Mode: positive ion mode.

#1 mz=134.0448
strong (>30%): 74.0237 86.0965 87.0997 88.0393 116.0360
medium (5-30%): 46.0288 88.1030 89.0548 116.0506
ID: Best structure, with high confidence: Aspartic acid, NC(CC(=O)O)C(=O)O (C4H7NO4, [M+H]+).

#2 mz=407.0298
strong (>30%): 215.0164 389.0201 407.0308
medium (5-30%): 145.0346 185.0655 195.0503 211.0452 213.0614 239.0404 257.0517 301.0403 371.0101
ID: Formula candidates: C18H10F3N2O4S+ (score 0.87, explains 100%). Top candidate: [M+H]+ of C18H9F3N2O4S. Losses from the precursor: H2O to 389.0201, 2 H2O to 371.0101.

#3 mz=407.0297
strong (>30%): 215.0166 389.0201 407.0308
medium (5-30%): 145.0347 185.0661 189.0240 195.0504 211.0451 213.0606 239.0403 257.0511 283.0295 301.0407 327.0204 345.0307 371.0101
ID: Formula candidates: C18H10F3N2O4S+ (score 0.86, explains 100%). Top candidate: [M+H]+ of C18H9F3N2O4S. If C18H10F3N2O4S+: fragments: 389.0201 C18H8F3N2O3S+, 345.0307 C17H8F3N2OS+. Losses from the precursor: H2O to 389.0201.
